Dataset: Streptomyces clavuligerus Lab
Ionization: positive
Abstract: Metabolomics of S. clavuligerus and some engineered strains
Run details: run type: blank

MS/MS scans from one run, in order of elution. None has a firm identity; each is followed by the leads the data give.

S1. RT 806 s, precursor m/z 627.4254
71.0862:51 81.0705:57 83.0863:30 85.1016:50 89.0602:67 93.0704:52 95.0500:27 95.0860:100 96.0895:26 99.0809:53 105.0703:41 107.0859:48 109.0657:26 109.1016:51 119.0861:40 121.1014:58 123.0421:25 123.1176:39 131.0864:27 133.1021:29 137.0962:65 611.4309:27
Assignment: Fragments with one fitting formula: 137.0962 C9H13O+, 123.1176 C9H15+, 121.1014 C9H13+, 119.0861 C9H11+, 109.1016 C8H13+, 107.0859 C8H11+, 105.0703 C8H9+, 99.0809 C6H11O+, 95.0860 C7H11+, 93.0704 C7H9+, 89.0602 C4H9O2+, 85.1016 C6H13+, 81.0705 C6H9+, 71.0862 C5H11+. Often a marker: 89.0602 (polyethylene glycol unit); isomers are possible.

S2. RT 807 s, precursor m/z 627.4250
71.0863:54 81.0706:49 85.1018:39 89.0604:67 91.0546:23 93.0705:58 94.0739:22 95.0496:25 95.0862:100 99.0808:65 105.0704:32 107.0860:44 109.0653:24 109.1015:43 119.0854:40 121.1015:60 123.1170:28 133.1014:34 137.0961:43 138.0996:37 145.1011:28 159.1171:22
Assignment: Fragments with one fitting formula: 159.1171 C12H15+, 145.1011 C11H13+, 137.0961 C9H13O+, 133.1014 C10H13+, 123.1170 C9H15+, 121.1015 C9H13+, 119.0854 C9H11+, 109.1015 C8H13+, 109.0653 C7H9O+, 107.0860 C8H11+, 105.0704 C8H9+, 99.0808 C6H11O+, 95.0862 C7H11+, 95.0496 C6H7O+, 93.0705 C7H9+, 91.0546 C7H7+, 89.0604 C4H9O2+, 85.1018 C6H13+, 81.0706 C6H9+, 71.0863 C5H11+. Often a marker: 91.0546 (benzyl or tropylium), 89.0604 (polyethylene glycol unit); isomers are possible.

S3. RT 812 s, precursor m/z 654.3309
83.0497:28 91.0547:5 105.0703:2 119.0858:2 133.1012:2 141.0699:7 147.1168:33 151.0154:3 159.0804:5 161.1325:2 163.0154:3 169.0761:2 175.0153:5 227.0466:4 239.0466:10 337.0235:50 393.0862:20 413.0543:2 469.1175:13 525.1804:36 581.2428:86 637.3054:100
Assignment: [M+NH4]+ of C33H50O8P2; best candidate, uncertain: CC(C)(C)c1ccc(OP2(=O)OCC3(CO2)COP(=O)(Oc2ccc(C(C)(C)C)cc2C(C)(C)C)OC3)c(C(C)(C)C)c1. Likely class: Organic phosphoric acids and derivatives.
Peak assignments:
637.3054 C33H51O8P2+
581.2428 C29H43O8P2+
525.1804 C25H35O8P2+
469.1175 C21H27O8P2+
393.0862 C15H23O8P2+
337.0235 C11H15O8P2+
239.0466 C11H12O4P+
227.0466 C10H12O4P+
175.0153 C6H8O4P+
159.0804 C11H11O+
147.1168 C11H15+
141.0699 C11H9+
91.0547 C7H7+
83.0497 C5H7O+
Ranked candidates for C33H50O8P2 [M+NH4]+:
CC(C)(C)c1ccc(OP2(=O)OCC3(CO2)COP(=O)(Oc2ccc(C(C)(C)C)cc2C(C)(C)C)OC3)c(C(C)(C)C)c1 0.65
something else 0.35

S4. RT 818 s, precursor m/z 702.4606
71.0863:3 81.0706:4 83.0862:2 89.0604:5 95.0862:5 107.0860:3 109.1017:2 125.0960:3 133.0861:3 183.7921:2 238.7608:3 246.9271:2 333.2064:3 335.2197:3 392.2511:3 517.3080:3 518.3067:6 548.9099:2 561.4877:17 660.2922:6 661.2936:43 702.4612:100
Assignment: Fragments with one fitting formula: 133.0861 C6H13O3+, 125.0960 C8H13O+, 109.1017 C8H13+, 107.0860 C8H11+, 95.0862 C7H11+, 89.0604 C4H9O2+, 81.0706 C6H9+.

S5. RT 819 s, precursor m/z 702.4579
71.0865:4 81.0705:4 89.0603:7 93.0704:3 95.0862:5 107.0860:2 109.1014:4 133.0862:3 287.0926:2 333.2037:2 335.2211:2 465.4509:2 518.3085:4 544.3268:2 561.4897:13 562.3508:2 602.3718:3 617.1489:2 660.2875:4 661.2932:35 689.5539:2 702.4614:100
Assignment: Fragments with one fitting formula: 133.0862 C6H13O3+, 109.1014 C8H13+, 107.0860 C8H11+, 95.0862 C7H11+, 93.0704 C7H9+, 89.0603 C4H9O2+, 81.0705 C6H9+. Often a marker: 89.0603 (polyethylene glycol unit); isomers are possible.

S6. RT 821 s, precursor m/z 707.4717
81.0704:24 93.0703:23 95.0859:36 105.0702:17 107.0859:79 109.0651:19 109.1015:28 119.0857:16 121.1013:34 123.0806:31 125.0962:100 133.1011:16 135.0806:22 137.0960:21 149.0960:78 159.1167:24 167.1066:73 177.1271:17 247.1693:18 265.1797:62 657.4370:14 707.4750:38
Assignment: The ion is C40H67O10+.
Peak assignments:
707.4750 precursor
657.4370 C39H61O8+
265.1797 C16H25O3+
247.1693 C16H23O2+
177.1271 C12H17O+
167.1066 C10H15O2+
159.1167 C12H15+
149.0960 C10H13O+
137.0960 C9H13O+
135.0806 C9H11O+
133.1011 C10H13+
125.0962 C8H13O+
123.0806 C8H11O+
121.1013 C9H13+
119.0857 C9H11+
109.1015 C8H13+
109.0651 C7H9O+
107.0859 C8H11+
105.0702 C8H9+
95.0859 C7H11+
93.0703 C7H9+
81.0704 C6H9+
Ranked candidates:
Nigericin, COC1CC(CC2CCC(C)C(C(C)C(=O)O)O2)OC2(OC(C)(C3CCC(C)(C4OC(C5OC(O)(CO)C(C)CC5C)CC4C)O3)CC2C)C1C as [M+H-H2O]+ 0.30
COC1CC(CC2CCC(C)C(C(C)C(=O)O)O2)OC2(OC(C)(C3CCC(C)(C4OC(C5OC(C=O)C(C)CC5C)CC4C)O3)CC2C)C1C as [M+H]+ 0.14
Abierixin, COC1CC(CC(O)CCC(C)C=C(C)C(=O)O)OC2(OC(C)(C3CCC(C)(C4OC(C5OC(O)(CO)C(C)CC5C)CC4C)O3)CC2C)C1C as [M+H-H2O]+ 0.05
something else 0.51

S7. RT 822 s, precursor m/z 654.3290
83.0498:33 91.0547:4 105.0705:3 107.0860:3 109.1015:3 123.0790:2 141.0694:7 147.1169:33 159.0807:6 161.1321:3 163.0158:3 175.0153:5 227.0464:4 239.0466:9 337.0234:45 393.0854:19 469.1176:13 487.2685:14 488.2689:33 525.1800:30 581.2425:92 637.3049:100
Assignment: Tentative composition C33H54NO8P2+.
Peak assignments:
637.3049 C33H51O8P2+
581.2425 C29H43O8P2+
525.1800 C25H35O8P2+
488.2689 C24H44NO5P2+
469.1176 C21H27O8P2+
393.0854 C15H23O8P2+
337.0234 C11H15O8P2+
239.0466 C11H12O4P+
175.0153 C6H8O4P+
159.0807 C11H11O+
147.1169 C11H15+
141.0694 C11H9+
83.0498 C5H7O+

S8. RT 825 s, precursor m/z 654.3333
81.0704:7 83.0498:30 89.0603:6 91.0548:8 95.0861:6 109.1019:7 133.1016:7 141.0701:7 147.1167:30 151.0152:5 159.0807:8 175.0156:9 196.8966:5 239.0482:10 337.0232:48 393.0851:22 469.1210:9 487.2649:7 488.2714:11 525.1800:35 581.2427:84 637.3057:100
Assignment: [M+NH4]+ of C33H50O8P2; best candidate, uncertain: CC(C)(C)c1ccc(OP2(=O)OCC3(CO2)COP(=O)(Oc2ccc(C(C)(C)C)cc2C(C)(C)C)OC3)c(C(C)(C)C)c1.
Peak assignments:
637.3057 C33H51O8P2+
581.2427 C29H43O8P2+
525.1800 C25H35O8P2+
337.0232 C11H15O8P2+
175.0156 C6H8O4P+
159.0807 C11H11O+
151.0152 C4H8O4P+
147.1167 C11H15+
141.0701 C11H9+
133.1016 C10H13+
109.1019 C8H13+
95.0861 C7H11+
91.0548 C7H7+
83.0498 C5H7O+
81.0704 C6H9+
Ranked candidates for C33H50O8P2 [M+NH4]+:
CC(C)(C)c1ccc(OP2(=O)OCC3(CO2)COP(=O)(Oc2ccc(C(C)(C)C)cc2C(C)(C)C)OC3)c(C(C)(C)C)c1 0.64
something else 0.36

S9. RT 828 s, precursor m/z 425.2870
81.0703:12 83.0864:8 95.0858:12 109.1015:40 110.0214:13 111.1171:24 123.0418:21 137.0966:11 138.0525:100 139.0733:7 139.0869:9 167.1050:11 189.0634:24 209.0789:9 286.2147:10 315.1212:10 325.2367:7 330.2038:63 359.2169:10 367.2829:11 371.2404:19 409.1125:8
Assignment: Fragments with one fitting formula: 139.0869 C7H11N2O+, 137.0966 C9H13O+, 111.1171 C8H15+, 109.1015 C8H13+, 95.0858 C7H11+, 81.0703 C6H9+.

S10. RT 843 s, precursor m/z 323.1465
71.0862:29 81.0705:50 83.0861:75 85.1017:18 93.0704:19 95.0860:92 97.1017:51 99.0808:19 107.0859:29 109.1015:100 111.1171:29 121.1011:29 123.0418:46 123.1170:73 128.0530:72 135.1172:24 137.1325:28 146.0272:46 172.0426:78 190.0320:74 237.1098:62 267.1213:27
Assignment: Tentative composition C15H24NaO6+.
Peak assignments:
267.1213 C12H20NaO5+
237.1098 C11H18NaO4+
137.1325 C10H17+
135.1172 C10H15+
123.1170 C9H15+
123.0418 C5H8NaO2+
121.1011 C9H13+
111.1171 C8H15+
109.1015 C8H13+
107.0859 C8H11+
99.0808 C6H11O+
97.1017 C7H13+
95.0860 C7H11+
93.0704 C7H9+
85.1017 C6H13+
83.0861 C6H11+
81.0705 C6H9+
71.0862 C5H11+

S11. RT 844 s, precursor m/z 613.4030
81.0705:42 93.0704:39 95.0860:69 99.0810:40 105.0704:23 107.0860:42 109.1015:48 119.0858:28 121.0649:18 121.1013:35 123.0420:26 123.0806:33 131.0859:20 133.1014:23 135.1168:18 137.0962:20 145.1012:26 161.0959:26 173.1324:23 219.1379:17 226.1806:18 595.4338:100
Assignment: Fragments with one fitting formula: 173.1324 C13H17+, 145.1012 C11H13+, 137.0962 C9H13O+, 135.1168 C10H15+, 133.1014 C10H13+, 131.0859 C10H11+, 123.0806 C8H11O+, 121.1013 C9H13+, 121.0649 C8H9O+, 119.0858 C9H11+, 109.1015 C8H13+, 107.0860 C8H11+, 105.0704 C8H9+, 99.0810 C6H11O+, 95.0860 C7H11+, 93.0704 C7H9+, 81.0705 C6H9+.

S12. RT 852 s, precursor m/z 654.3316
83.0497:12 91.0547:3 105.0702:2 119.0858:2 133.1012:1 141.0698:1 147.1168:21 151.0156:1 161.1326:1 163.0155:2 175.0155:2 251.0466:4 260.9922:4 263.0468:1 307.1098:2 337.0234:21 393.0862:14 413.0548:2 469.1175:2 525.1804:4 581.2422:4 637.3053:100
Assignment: [M+NH4]+ of C33H50O8P2; best candidate, uncertain: CC(C)(C)c1ccc(OP2(=O)OCC3(CO2)COP(=O)(Oc2ccc(C(C)(C)C)cc2C(C)(C)C)OC3)c(C(C)(C)C)c1.
Peak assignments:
637.3053 C33H51O8P2+
581.2422 C29H43O8P2+
525.1804 C25H35O8P2+
393.0862 C15H23O8P2+
337.0234 C11H15O8P2+
260.9922 C5H11O8P2+
147.1168 C11H15+
83.0497 C5H7O+
Ranked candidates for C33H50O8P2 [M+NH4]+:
CC(C)(C)c1ccc(OP2(=O)OCC3(CO2)COP(=O)(Oc2ccc(C(C)(C)C)cc2C(C)(C)C)OC3)c(C(C)(C)C)c1 0.61
something else 0.39

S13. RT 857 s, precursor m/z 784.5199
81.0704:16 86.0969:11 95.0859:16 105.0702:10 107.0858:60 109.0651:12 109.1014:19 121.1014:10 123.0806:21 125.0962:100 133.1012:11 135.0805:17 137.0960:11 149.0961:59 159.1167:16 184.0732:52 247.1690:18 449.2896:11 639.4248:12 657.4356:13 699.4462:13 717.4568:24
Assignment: Fragments with one fitting formula: 159.1167 C12H15+, 149.0961 C10H13O+, 137.0960 C9H13O+, 135.0805 C9H11O+, 133.1012 C10H13+, 125.0962 C8H13O+, 123.0806 C8H11O+, 121.1014 C9H13+, 109.1014 C8H13+, 109.0651 C7H9O+, 107.0858 C8H11+, 105.0702 C8H9+, 95.0859 C7H11+, 86.0969 C5H12N+, 81.0704 C6H9+.

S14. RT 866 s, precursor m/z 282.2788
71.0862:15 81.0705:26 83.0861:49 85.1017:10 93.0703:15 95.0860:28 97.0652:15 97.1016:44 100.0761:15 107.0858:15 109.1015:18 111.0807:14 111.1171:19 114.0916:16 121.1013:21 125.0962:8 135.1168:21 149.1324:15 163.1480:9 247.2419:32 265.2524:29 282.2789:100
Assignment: A weak lead: FA 18:1 amide, C18H35NO, [M+H]+.
Peak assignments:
282.2789 precursor
265.2524 C18H33O+
247.2419 C18H31+
149.1324 C11H17+
135.1168 C10H15+
125.0962 C8H13O+
121.1013 C9H13+
114.0916 C6H12NO+
111.1171 C8H15+
111.0807 C7H11O+
109.1015 C8H13+
107.0858 C8H11+
100.0761 C5H10NO+
97.1016 C7H13+
97.0652 C6H9O+
95.0860 C7H11+
93.0703 C7H9+
85.1017 C6H13+
83.0861 C6H11+
81.0705 C6H9+
71.0862 C5H11+

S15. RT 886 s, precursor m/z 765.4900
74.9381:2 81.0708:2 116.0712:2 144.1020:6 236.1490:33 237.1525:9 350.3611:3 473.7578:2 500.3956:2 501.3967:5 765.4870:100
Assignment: Fragments with one fitting formula: 144.1020 C7H14NO2+, 116.0712 C5H10NO2+.

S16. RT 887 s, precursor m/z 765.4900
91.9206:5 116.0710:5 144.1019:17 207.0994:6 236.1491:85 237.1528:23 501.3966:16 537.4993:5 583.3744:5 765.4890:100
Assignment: Fragments with one fitting formula: 144.1019 C7H14NO2+, 116.0710 C5H10NO2+.

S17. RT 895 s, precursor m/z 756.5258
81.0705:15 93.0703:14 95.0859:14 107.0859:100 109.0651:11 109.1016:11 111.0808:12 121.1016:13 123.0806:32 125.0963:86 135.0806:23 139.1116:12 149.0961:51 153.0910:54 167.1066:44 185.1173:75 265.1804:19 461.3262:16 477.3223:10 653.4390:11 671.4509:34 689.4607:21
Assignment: Likely formula C41H70O11 ([M+NH4]+, ion C41H74NO11+).
Peak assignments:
671.4509 C40H63O8+
477.3223 C28H45O6+
461.3262 C28H45O5+
265.1804 C16H25O3+
185.1173 C10H17O3+
167.1066 C10H15O2+
153.0910 C9H13O2+
149.0961 C10H13O+
139.1116 C9H15O+
135.0806 C9H11O+
125.0963 C8H13O+
123.0806 C8H11O+
121.1016 C9H13+
111.0808 C7H11O+
109.1016 C8H13+
109.0651 C7H9O+
107.0859 C8H11+
95.0859 C7H11+
93.0703 C7H9+
81.0705 C6H9+
Ranked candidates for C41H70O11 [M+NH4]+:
COC1CC(CC2CCC(C)C(C(C)C(=O)O)O2)OC2(OC(C)(C3CCC(C)(C4OC(C5OC(CO)(OC)C(C)CC5C)CC4C)O3)CC2C)C1C 0.08
COCC1(O)OC(C2CC(C)C(C3(C)CCC(C4(C)CC(C)C5(OC(CC6CCC(C)C(C(C)C(=O)O)O6)CC(OC)C5C)O4)O3)O2)C(C)CC1C 0.04
COC(=O)C(C)C1OC(CC2CC(OC)C(C)C3(O2)OC(C)(C2CCC(C)(C4OC(C5OC(O)(CO)C(C)CC5C)CC4C)O2)CC3C)CCC1C (in silico) 0.04
COC1CC(CC(O)CCC(C)C=C(C)C(=O)O)OC2(OC(C)(C3CCC(C)(C4OC(C5OC(OC)(OC)C(C)CC5C)CC4C)O3)CC2C)C1C 0.04
something else 0.80

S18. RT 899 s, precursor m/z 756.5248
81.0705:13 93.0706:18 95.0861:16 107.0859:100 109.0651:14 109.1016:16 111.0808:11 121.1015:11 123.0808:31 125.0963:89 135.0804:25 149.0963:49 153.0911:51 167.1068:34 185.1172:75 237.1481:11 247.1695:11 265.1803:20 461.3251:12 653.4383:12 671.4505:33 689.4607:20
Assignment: Likely formula C41H70O11 ([M+NH4]+, ion C41H74NO11+).
Peak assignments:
671.4505 C40H63O8+
461.3251 C28H45O5+
265.1803 C16H25O3+
247.1695 C16H23O2+
237.1481 C14H21O3+
185.1172 C10H17O3+
167.1068 C10H15O2+
153.0911 C9H13O2+
149.0963 C10H13O+
135.0804 C9H11O+
125.0963 C8H13O+
123.0808 C8H11O+
121.1015 C9H13+
111.0808 C7H11O+
109.1016 C8H13+
109.0651 C7H9O+
107.0859 C8H11+
95.0861 C7H11+
93.0706 C7H9+
81.0705 C6H9+
Ranked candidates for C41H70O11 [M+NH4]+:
COC1CC(CC2CCC(C)C(C(C)C(=O)O)O2)OC2(OC(C)(C3CCC(C)(C4OC(C5OC(CO)(OC)C(C)CC5C)CC4C)O3)CC2C)C1C 0.08
COCC1(O)OC(C2CC(C)C(C3(C)CCC(C4(C)CC(C)C5(OC(CC6CCC(C)C(C(C)C(=O)O)O6)CC(OC)C5C)O4)O3)O2)C(C)CC1C 0.04
COC(=O)C(C)C1OC(CC2CC(OC)C(C)C3(O2)OC(C)(C2CCC(C)(C4OC(C5OC(O)(CO)C(C)CC5C)CC4C)O2)CC3C)CCC1C (in silico) 0.04
COC1CC(CC(O)CCC(C)C=C(C)C(=O)O)OC2(OC(C)(C3CCC(C)(C4OC(C5OC(OC)(OC)C(C)CC5C)CC4C)O3)CC2C)C1C 0.04
something else 0.80

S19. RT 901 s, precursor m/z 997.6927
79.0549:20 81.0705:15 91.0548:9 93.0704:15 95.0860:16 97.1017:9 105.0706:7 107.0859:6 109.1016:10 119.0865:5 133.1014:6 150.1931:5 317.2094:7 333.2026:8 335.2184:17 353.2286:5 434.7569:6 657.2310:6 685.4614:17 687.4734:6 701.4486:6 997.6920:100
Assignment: Fragments with one fitting formula: 133.1014 C10H13+, 109.1016 C8H13+, 107.0859 C8H11+, 105.0706 C8H9+, 97.1017 C7H13+, 95.0860 C7H11+, 93.0704 C7H9+, 91.0548 C7H7+, 81.0705 C6H9+, 79.0549 C6H7+. Often a marker: 91.0548 (benzyl or tropylium); isomers are possible.

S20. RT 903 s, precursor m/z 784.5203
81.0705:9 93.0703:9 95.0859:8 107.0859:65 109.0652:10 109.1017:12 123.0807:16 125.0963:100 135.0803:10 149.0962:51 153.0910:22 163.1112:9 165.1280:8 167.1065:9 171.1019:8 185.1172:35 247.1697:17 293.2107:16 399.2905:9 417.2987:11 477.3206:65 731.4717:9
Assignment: Tentatively COC1CC(CC2CCC(C)C(C(C)C(=O)O)O2)OC2(OC(C)(C3CCC(C)(C4OC(C5OC(O)(COC(C)=O)C(C)CC5C)CC4C)O3)CC2C)C1C or a related isomer (C42H70O12, [M+NH4]+).
Peak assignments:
731.4717 C42H67O10+
477.3206 C28H45O6+
399.2905 C26H39O3+
293.2107 C18H29O3+
247.1697 C16H23O2+
185.1172 C10H17O3+
171.1019 C9H15O3+
167.1065 C10H15O2+
165.1280 C11H17O+
163.1112 C11H15O+
153.0910 C9H13O2+
149.0962 C10H13O+
135.0803 C9H11O+
125.0963 C8H13O+
123.0807 C8H11O+
109.1017 C8H13+
109.0652 C7H9O+
107.0859 C8H11+
95.0859 C7H11+
93.0703 C7H9+
81.0705 C6H9+
Ranked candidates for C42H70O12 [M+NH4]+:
COC1CC(CC2CCC(C)C(C(C)C(=O)O)O2)OC2(OC(C)(C3CCC(C)(C4OC(C5OC(O)(COC(C)=O)C(C)CC5C)CC4C)O3)CC2C)C1C 0.23
something else 0.77

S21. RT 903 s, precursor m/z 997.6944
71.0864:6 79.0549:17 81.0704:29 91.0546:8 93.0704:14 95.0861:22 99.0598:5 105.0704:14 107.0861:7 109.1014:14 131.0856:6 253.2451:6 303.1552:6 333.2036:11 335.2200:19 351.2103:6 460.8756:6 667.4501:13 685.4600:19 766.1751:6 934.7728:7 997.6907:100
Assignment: Fragments with one fitting formula: 131.0856 C10H11+, 109.1014 C8H13+, 107.0861 C8H11+, 105.0704 C8H9+, 95.0861 C7H11+, 93.0704 C7H9+, 91.0546 C7H7+, 81.0704 C6H9+, 79.0549 C6H7+. Often a marker: 91.0546 (benzyl or tropylium); isomers are possible.

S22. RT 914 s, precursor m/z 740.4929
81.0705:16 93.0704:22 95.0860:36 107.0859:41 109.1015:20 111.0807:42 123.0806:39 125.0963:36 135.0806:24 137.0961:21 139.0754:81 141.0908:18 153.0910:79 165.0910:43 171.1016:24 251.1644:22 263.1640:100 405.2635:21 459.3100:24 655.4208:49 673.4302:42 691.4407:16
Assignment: Likely formula C40H66O11 ([M+NH4]+, ion C40H70NO11+).
Peak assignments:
691.4407 C39H63O10+
673.4302 C39H61O9+
655.4208 C39H59O8+
459.3100 C28H43O5+
405.2635 C24H37O5+
263.1640 C16H23O3+
251.1644 C15H23O3+
171.1016 C9H15O3+
165.0910 C10H13O2+
153.0910 C9H13O2+
141.0908 C8H13O2+
139.0754 C8H11O2+
137.0961 C9H13O+
135.0806 C9H11O+
125.0963 C8H13O+
123.0806 C8H11O+
111.0807 C7H11O+
109.1015 C8H13+
107.0859 C8H11+
95.0860 C7H11+
93.0704 C7H9+
81.0705 C6H9+
